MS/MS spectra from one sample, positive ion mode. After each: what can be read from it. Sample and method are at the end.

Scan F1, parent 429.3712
**very strong (over 70%)** 165.0908 [C10H13O2+]
**medium (10 to 30%)** 137.0956 [C9H13O+],166.0932
**weak (up to 10%)** 109.0992,119.0852,122.0715,135.0842,163.0759 [C10H11O2+],177.0858,205.1229 [C13H17O2+]
Which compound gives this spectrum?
Ion C29H49O2+, likely [M+H]+ of C29H48O2; structure open. Likely class: Prenol lipids. (p = 0.84). Observed at 7.5 min.
Ranked candidates for C29H48O2 [M+H]+: Cc1c(C)c2c(c(C)c1O)CCC(C)(C=CCC(C)CCCC(C)CCCC(C)C)O2, p=0.19; Cc1c(C)c2c(c(C)c1O)CCC(C)(CCCC(C)CCCC(C)CCC1CC1C)O2, p=0.05; C=C(C)C(CCC(C)CCCC(C)C)CCC1(C)CCc2c(C)c(O)c(C)c(C)c2O1, p=0.04; CCCCCCCCCCCCCC=CCC1(C)CCc2c(C)c(O)c(C)c(C)c2O1, p=0.03; none of these, p=0.69

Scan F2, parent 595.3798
**very strong (over 70%)** 137.0598 [C8H9O2+]
**strong (30 to 70%)** 177.0907 [C11H13O2+],191.1058 [C12H15O2+]
**medium (10 to 30%)** 123.0432 [C7H7O2+],141.0206 [C3H9O4S+],147.1179,203.0730 [C9H15O3S+],279.2319 [C18H31O2+],282.2654,313.1529
Annotation?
Tentative composition C37H55O4S+. (p = 0.52). Observed at 7.3 min.

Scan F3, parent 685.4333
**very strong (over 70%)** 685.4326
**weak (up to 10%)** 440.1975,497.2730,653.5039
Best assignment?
Tentative composition C42H63NaO4P+. This ion alone may not settle the call. Observed at 11.7 min.

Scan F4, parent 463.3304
**very strong (over 70%)** 251.0803 [C15H11N2O2+]
**medium (10 to 30%)** 239.0817 [C14H11N2O2+],252.0865,350.1964 [C22H26N2O2+•],351.2046 [C22H27N2O2+ (C8H16 lost)],352.2147 [C22H28N2O2+•],363.2064 [C23H27N2O2+ (C7H16 lost)]
**weak (up to 10%)** 251.0276,264.0885,294.1350
What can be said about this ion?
Tentatively 1,4-bis(octylamino)anthracene-9,10-dione, CCCCCCCCNc1ccc(NCCCCCCCC)c2c1C(=O)c1ccccc1C2=O or a related isomer (C30H42N2O2, [M+H]+). Likely class: Anthracenes. (p = 0.52). Observed at 10.7 min.
Ranked candidates for C30H42N2O2 [M+H]+: 1,4-bis(2-ethylhexylamino)anthracene-9,10-dione, CCCCC(CC)CNc1ccc(NCC(CC)CCCC)c2c1C(=O)c1ccccc1C2=O, p=0.30; 1,4-bis(octylamino)anthracene-9,10-dione, CCCCCCCCNc1ccc(NCCCCCCCC)c2c1C(=O)c1ccccc1C2=O, p=0.15; none of these, p=0.55

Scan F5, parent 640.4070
**very strong (over 70%)** 151.0743 [C9H11O2+],191.1050
**strong (30 to 70%)** 175.0748 [C11H11O2+]
**medium (10 to 30%)** 107.0850 [C8H11+],152.0795,177.0892,192.1097,217.0856 [C13H13O3+],291.0824,429.3362 [C28H45O3+]
Which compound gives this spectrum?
Tentative composition C34H58NO10+. This ion alone may not settle the call. (p = 0.60). Observed at 7.2 min.

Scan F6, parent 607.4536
**very strong (over 70%)** 337.2348,607.4532 [C34H64NaO7+ precursor]
**medium (10 to 30%)** 165.0901 [C10H13O2+],338.2380
**weak (up to 10%)** 152.0766,166.0910,199.0202,293.2090,338.1845,339.2444
What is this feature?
Tentative composition C34H64NaO7+. Observed at 7.6 min.

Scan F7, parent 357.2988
**very strong (over 70%)** 135.1164 [C10H15+]
**strong (30 to 70%)** 95.0843 [C7H11+],109.1050,121.1018 [C9H13+]
**medium (10 to 30%)** 91.0546 [C7H7+],93.0670,97.1030,107.0868,111.0792,149.1336
What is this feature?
Ion C21H41O4+, likely [M+H]+ of C21H40O4; structure open. Likely class: Glycerolipids. This scan alone may not settle the call. (p = 0.92). Observed at 8.3 min.

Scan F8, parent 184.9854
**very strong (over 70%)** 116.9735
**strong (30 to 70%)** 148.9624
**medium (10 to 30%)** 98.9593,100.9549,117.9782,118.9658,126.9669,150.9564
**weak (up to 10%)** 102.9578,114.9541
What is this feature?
Likely inorganic or metal-containing ion. (p = 0.80). Observed at 13.6 min.

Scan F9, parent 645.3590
**very strong (over 70%)** 469.3287 [C28H46NaO4+ (C6H8O6 lost)]
**strong (30 to 70%)** 470.3458
**medium (10 to 30%)** 199.0234 [C8H7O6+],277.2148 [C18H29O2+],645.3637 [C34H54NaO10+ precursor]
**weak (up to 10%)** 149.0661,151.0798,161.1389,335.2183 [C18H32NaO4+],431.3462 [C26H48NaO3+]
Identity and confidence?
Tentative composition C34H54NaO10+. This scan alone may not settle the call. (p = 0.82). Observed at 7.2 min.

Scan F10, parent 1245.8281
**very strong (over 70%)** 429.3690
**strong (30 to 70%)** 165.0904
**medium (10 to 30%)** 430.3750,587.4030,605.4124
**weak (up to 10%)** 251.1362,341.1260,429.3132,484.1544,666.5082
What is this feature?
Tentative composition C70H117O18+. This ion alone may not settle the call. Observed at 7.5 min.

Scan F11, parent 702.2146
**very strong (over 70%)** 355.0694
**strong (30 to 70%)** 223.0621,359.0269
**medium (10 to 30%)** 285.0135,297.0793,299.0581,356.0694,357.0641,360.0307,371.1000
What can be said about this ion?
Likely siloxane background ion. (p = 0.95). Observed at 9.7 min.

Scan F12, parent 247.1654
**very strong (over 70%)** 124.0859 [C6H10N3+ (C6H9N3 lost)]
**medium (10 to 30%)** 107.0596 [C6H7N2+ (C6H12N4 lost)],148.0834,165.1141 [C8H13N4+ (C4H6N2 lost)]
**weak (up to 10%)** 83.0594 [C4H7N2+ (C8H12N4 lost)],125.0870,163.1001
What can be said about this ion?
Tentative composition C12H19N6+. (p = 0.74). Observed at 13.3 min.

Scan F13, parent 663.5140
**very strong (over 70%)** 377.2649 [C21H38NaO4+]
**medium (10 to 30%)** 309.2430 [C19H33O3+],378.2721
**weak (up to 10%)** 149.1376,180.0945,215.1844,229.1364,260.1371,337.2856,661.4703
Which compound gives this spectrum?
Tentative composition C38H72NaO7+. (p = 0.51). Observed at 7.8 min.

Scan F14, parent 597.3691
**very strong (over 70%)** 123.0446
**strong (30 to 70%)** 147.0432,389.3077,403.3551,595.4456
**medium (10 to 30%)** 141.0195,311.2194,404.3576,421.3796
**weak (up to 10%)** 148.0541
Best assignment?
Small ions: 123.0446 C7H7O2+. No confident formula. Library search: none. Observed at 7.7 min.

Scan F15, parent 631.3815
**very strong (over 70%)** 455.3496
**medium (10 to 30%)** 199.0208 [C6H8NaO6+],456.3534,631.3854 [C34H56NaO9+ precursor]
**weak (up to 10%)** 109.1002,181.0070,277.2160,279.2272 [C16H32NaO2+],291.0831,457.3515
Annotation?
Ion C34H56NaO9+, likely [M+Na]+ of C34H56O9; structure open. (p = 0.81). Observed at 7.3 min.

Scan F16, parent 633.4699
**very strong (over 70%)** 337.2342 [C18H34NaO4+]
**medium (10 to 30%)** 319.2199,338.2377,633.4778
**weak (up to 10%)** 107.0917,123.1217,279.2261,323.1887,339.2382,631.4507
Annotation?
Tentative composition C36H66NaO7+. This scan alone may not settle the call. (p = 0.87). Observed at 7.9 min.

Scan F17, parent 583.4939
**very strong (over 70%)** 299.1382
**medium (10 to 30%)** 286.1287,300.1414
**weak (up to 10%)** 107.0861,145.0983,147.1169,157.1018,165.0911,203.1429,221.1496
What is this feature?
Small ions: 147.1169 C11H15+, 107.0861 C8H11+. No confident formula. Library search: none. Observed at 9.3 min.

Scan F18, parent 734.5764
**very strong (over 70%)** 282.2785 [C18H36NO+],554.5140 [C34H68NO4+ (C6H12O6 lost)]
**strong (30 to 70%)** 264.2695,283.2822,300.2898 [C18H38NO2+],555.5153,572.5286
**medium (10 to 30%)** 536.5119,556.5189,573.5159
What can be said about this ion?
Probably HexCer 34:0;O4, C40H79NO10, as [M+H]+. This scan alone may not settle the call. (p = 0.72). Observed at 9.8 min.

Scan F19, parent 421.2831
**very strong (over 70%)** 251.0811 [C15H11N2O2+ (C12H26 lost)]
**medium (10 to 30%)** 252.0850,321.1588 [C20H21N2O2+ (C7H16 lost)]
**weak (up to 10%)** 223.0885,238.0674,308.1451,309.1606 [C19H21N2O2+ (C8H16 lost)],322.1541,350.1961,421.2810 [C27H37N2O2+ precursor]
Annotation?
Ion C27H37N2O2+, likely [M+H]+ of C27H36N2O2; structure open. This scan alone may not settle the call. (p = 0.72). Observed at 9.9 min.
Ranked candidates for C27H36N2O2 [M+H]+: 1-(2-ethylhexylamino)-4-(pentylamino)anthracene-9,10-dione, CCCCCNc1ccc(NCC(CC)CCCC)c2c1C(=O)c1ccccc1C2=O, p=0.09; CCCCCCCCNc1ccc(NCCCCC)c2c1C(=O)c1ccccc1C2=O (in silico), p=0.07; none of these, p=0.84

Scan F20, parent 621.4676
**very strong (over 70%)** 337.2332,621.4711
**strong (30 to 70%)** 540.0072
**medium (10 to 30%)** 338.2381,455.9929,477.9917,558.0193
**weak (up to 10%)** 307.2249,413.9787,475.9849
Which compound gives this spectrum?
Tentative composition C35H66NaO7+. This scan alone may not settle the call. Observed at 8.4 min.

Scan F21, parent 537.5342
**very strong (over 70%)** 282.2774 [C18H36NO+]
**medium (10 to 30%)** 281.2940 [C18H37N2+],283.2845
**weak (up to 10%)** 190.9988,255.2064,256.2578,284.2838,299.3045 [C18H39N2O+],300.3086,359.0251
Which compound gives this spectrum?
Tentatively N-[2-(hexadecanoylamino)ethyl]hexadecanamide, CCCCCCCCCCCCCCCC(=O)NCCNC(=O)CCCCCCCCCCCCCCC or a related isomer (C34H68N2O2, [M+H]+). Likely class: Fatty Acyls. (p = 0.68). Observed at 10.2 min.
Ranked candidates for C34H68N2O2 [M+H]+: N-[2-(hexadecanoylamino)ethyl]hexadecanamide, CCCCCCCCCCCCCCCC(=O)NCCNC(=O)CCCCCCCCCCCCCCC, p=0.68; none of these, p=0.32

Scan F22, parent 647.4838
**very strong (over 70%)** 337.2325 [C18H34NaO4+]
**medium (10 to 30%)** 333.2401,338.2396,645.4669,647.4765 [C37H68NaO7+ precursor]
**weak (up to 10%)** 99.0427,184.0699,337.1814,339.2333,367.2496
What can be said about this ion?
Ion C37H68NaO7+, likely [M+Na]+ of C37H68O7; structure open. This ion alone may not settle the call. (p = 0.71). Observed at 8.7 min.

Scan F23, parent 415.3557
**very strong (over 70%)** 151.0750 [C9H11O2+]
**strong (30 to 70%)** 191.1055 [C12H15O2+]
**medium (10 to 30%)** 152.0783,177.0907 [C11H13O2+]
**weak (up to 10%)** 105.0694,123.0803 [C8H11O+],163.1107,176.0803,192.1084,205.1227 [C13H17O2+]
Identity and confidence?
Tentative composition C28H47O2+. Likely class: Prenol lipids. (p = 0.87). Observed at 7.3 min.
Ranked candidates for C28H46O2 [M+H]+: CC(C)=CCCC(C)CCCC(C)CCCC1(C)CCc2cc(O)c(C)c(C)c2O1, p=0.28; CC(C)=CCCC(C)CCCC(C)CCCC1(C)CCc2c(C)c(O)cc(C)c2O1, p=0.13; none of these, p=0.59

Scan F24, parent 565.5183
**very strong (over 70%)** 247.2411 [C18H31+],265.2524 [C18H33O+]
**strong (30 to 70%)** 135.1166 [C10H15+],149.1337
**medium (10 to 30%)** 109.1010 [C8H13+],111.1164 [C8H15+],121.1034,163.1461,177.1645,195.1714
Which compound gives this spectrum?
Tentative composition C36H69O4+. This scan alone may not settle the call. (p = 0.87). Observed at 8.8 min.

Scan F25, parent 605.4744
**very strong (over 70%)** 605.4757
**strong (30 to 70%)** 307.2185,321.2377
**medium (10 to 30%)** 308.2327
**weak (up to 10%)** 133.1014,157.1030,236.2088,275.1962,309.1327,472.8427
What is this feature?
Tentative composition C35H66NaO6+. This ion alone may not settle the call. Observed at 9.3 min.

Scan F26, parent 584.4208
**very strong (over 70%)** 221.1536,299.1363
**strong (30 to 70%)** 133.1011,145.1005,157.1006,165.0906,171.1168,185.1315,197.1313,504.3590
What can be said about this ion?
Small ions: 171.1168 C13H15+, 157.1006 C12H13+, 145.1005 C11H13+, 133.1011 C10H13+. No confident formula. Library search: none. Observed at 9.2 min.

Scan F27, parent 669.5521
**very strong (over 70%)** 346.2697 [C20H37NNaO2+]
**strong (30 to 70%)** 319.2225 [C18H32NaO3+]
**medium (10 to 30%)** 347.2733,375.2464
**weak (up to 10%)** 151.0737,319.1652,320.2249,348.2160 [C20H30NO4+],348.2690 [C25H34N+],376.2571
What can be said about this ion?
Tentative composition C40H74N2NaO4+. This scan alone may not settle the call. (p = 0.86). Observed at 7.4 min.

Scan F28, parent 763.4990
**very strong (over 70%)** 763.4973
**medium (10 to 30%)** 184.0721
**weak (up to 10%)** 135.1171 [C10H15+],166.9857,189.1243 [C11H18NaO+],205.1451,379.2891,666.4406,668.4676 [C40H65N2O4P+•],761.4955
Annotation?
Tentative composition C40H73N2NaO8P+. This ion alone may not settle the call. (p = 0.69). Observed at 8.3 min.

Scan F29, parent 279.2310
**very strong (over 70%)** 95.0858 [C7H11+ (C11H20O2 lost)]
**strong (30 to 70%)** 81.0711,109.1001 [C8H13+ (C10H18O2 lost)]
**medium (10 to 30%)** 79.0537 [C6H7+],91.0551,93.0688 [C7H9+ (C11H22O2 lost)],105.0684,107.0865,123.1180,147.1177
Which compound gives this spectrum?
Ion formula C18H31O2+; adduct and structure open. This scan alone may not settle the call. (p = 0.98). Observed at 7.9 min.

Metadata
Source: Mus musculus
MS platform: maXis
Extract: methanol-water (7:3)
Treatment: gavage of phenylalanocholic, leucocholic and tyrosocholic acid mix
Health: healthy
Background: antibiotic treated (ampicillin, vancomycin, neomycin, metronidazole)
Material: feces
Method: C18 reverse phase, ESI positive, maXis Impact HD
Data set: Antibiotic Mice All Tissue
